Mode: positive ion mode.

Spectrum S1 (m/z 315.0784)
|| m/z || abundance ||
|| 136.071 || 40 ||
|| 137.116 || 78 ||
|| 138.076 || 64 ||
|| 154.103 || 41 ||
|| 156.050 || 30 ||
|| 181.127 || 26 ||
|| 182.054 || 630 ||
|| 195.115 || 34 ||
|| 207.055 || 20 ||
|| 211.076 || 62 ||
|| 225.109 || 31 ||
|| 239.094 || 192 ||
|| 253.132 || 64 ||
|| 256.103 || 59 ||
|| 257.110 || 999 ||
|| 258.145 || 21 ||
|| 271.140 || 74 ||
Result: Tentative composition C10H16N2NaO8+. A better scan would help confirm this. Much of the strong signal is not assigned to this ion. Elutes at 137 s.

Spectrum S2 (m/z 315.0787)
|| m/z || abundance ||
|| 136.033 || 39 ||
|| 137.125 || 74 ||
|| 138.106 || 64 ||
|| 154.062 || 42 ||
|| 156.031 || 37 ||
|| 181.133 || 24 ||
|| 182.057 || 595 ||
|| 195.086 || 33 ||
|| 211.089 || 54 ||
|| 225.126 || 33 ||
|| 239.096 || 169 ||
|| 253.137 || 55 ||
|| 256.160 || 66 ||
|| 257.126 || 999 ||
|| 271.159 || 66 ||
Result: Tentative composition C10H16N2NaO8+. A better scan would help confirm this. Much of the strong signal is not assigned to this ion. Elutes at 138 s.

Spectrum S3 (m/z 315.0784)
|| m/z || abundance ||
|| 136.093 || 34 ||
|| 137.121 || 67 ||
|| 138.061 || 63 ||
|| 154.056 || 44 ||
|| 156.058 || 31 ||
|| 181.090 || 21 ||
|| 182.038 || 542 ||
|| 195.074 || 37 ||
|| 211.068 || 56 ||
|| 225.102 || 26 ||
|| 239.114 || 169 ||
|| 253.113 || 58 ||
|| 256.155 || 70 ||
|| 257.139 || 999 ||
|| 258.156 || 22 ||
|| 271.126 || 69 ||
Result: Tentative composition C10H16N2NaO8+. A better scan would help confirm this. Much of the strong signal is not assigned to this ion. Elutes at 139 s.

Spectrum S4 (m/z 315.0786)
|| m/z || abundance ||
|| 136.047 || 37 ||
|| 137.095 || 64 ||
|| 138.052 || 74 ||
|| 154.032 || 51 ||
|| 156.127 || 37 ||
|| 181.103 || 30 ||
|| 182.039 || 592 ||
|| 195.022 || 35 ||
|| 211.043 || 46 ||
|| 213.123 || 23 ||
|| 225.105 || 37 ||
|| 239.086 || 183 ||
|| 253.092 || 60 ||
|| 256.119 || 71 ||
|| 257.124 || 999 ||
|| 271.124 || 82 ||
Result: Tentative composition C10H16N2NaO8+. A better scan would help confirm this. Much of the strong signal is not assigned to this ion. Elutes at 140 s.

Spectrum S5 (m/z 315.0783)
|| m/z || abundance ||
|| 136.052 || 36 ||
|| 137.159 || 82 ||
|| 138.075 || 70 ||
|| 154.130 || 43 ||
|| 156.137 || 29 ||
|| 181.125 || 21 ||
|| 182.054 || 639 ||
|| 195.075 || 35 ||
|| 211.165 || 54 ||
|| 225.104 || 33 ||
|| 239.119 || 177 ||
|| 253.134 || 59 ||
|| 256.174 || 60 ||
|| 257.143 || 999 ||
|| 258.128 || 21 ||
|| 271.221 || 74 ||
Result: The ion is C10H16N2NaO8+. A better scan would help confirm this. Much of the strong signal is not assigned to this ion. Elutes at 140 s.

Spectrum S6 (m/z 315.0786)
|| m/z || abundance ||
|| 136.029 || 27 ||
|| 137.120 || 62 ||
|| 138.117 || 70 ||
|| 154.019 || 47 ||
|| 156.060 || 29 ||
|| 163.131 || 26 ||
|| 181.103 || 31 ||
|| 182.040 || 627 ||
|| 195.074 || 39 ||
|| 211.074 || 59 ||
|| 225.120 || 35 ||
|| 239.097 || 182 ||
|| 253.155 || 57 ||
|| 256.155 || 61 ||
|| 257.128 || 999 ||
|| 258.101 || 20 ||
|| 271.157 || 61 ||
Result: Tentative composition C10H16N2NaO8+. A better scan would help confirm this. Much of the strong signal is not assigned to this ion. Elutes at 141 s.

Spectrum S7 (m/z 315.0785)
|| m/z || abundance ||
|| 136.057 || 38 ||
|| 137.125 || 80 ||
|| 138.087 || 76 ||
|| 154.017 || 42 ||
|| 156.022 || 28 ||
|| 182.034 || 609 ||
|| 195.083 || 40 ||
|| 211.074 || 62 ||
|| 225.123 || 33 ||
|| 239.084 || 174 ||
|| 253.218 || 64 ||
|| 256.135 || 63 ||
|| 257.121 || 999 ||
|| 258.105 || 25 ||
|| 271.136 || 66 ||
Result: Tentative composition C10H16N2NaO8+. A better scan would help confirm this. Much of the strong signal is not assigned to this ion. Elutes at 142 s.

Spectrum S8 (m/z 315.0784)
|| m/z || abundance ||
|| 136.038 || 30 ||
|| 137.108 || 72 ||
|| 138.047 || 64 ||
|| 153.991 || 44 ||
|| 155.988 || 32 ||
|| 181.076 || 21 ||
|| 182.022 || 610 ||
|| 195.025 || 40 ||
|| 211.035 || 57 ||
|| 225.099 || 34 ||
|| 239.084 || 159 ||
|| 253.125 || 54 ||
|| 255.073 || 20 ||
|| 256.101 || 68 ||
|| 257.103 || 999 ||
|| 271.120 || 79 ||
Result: The ion is C10H16N2NaO8+. A better scan would help confirm this. Much of the strong signal is not assigned to this ion. Elutes at 143 s.

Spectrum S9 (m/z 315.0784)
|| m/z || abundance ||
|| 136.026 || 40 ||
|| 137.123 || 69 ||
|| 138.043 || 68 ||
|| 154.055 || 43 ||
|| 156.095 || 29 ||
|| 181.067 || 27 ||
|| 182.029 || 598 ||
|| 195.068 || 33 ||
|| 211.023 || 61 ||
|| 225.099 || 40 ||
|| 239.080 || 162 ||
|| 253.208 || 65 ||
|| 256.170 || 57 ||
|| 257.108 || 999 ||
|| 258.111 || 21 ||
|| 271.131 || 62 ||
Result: The ion is C10H16N2NaO8+. A better scan would help confirm this. Much of the strong signal is not assigned to this ion. Elutes at 144 s.

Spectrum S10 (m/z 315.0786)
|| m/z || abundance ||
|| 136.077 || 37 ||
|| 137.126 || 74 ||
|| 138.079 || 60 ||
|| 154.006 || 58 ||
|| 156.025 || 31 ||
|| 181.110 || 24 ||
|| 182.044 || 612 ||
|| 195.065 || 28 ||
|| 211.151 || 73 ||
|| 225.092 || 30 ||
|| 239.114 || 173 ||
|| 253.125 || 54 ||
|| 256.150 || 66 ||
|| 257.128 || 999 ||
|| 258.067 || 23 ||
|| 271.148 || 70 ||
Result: Tentative composition C10H16N2NaO8+. Much of the strong signal is not assigned to this ion. Elutes at 145 s.

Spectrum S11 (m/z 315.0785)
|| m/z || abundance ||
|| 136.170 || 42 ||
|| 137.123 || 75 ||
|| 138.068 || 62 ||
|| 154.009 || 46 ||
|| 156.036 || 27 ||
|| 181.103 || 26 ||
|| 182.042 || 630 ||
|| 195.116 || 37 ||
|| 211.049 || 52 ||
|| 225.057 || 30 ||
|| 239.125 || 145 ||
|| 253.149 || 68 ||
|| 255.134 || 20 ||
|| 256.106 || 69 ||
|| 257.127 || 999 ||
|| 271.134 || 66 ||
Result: Tentative composition C10H16N2NaO8+. A better scan would help confirm this. Much of the strong signal is not assigned to this ion. Elutes at 145 s.

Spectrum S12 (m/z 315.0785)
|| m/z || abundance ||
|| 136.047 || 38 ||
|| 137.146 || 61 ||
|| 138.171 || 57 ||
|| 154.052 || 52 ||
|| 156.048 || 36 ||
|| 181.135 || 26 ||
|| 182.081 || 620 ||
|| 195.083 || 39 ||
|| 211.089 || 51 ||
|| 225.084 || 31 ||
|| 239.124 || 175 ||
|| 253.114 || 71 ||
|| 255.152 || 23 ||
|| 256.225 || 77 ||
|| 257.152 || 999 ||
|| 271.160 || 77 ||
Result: Tentative composition C10H16N2NaO8+. A better scan would help confirm this. Much of the strong signal is not assigned to this ion. Elutes at 146 s.

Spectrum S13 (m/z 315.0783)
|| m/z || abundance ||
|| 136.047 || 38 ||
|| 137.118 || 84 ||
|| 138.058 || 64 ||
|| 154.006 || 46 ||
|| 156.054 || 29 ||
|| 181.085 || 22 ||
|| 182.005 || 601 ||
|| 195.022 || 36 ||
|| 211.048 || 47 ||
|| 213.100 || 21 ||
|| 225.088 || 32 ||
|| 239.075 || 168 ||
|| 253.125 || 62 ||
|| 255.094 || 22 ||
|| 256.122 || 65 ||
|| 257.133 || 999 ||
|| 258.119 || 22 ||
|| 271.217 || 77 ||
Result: Tentative composition C10H16N2NaO8+. A better scan would help confirm this. Much of the strong signal is not assigned to this ion. Elutes at 147 s.

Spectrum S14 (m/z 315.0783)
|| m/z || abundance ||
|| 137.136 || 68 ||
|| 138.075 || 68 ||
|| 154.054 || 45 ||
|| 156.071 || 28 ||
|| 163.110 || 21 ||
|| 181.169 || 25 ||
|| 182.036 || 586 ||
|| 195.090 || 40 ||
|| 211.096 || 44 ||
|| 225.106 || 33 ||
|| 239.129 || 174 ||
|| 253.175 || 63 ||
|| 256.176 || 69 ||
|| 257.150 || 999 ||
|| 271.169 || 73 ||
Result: Tentative composition C10H16N2NaO8+. A better scan would help confirm this. Much of the strong signal is not assigned to this ion. Elutes at 148 s.

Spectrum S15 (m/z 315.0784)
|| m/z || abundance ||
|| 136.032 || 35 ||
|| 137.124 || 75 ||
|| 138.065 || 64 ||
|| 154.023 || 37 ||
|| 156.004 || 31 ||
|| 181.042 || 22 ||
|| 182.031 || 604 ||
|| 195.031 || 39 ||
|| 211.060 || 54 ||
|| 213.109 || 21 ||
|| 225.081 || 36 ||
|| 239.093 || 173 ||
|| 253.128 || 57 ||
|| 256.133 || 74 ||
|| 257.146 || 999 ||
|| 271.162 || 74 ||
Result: Tentative composition C10H16N2NaO8+. A better scan would help confirm this. Much of the strong signal is not assigned to this ion. Elutes at 149 s.

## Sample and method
Organism: Homo sapiens
Mass spectrometer: LTQ Orbitrap Velos (Thermo Scientific)
Study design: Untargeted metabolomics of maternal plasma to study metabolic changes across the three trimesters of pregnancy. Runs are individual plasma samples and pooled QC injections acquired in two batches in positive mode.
Material: maternal plasma
Study: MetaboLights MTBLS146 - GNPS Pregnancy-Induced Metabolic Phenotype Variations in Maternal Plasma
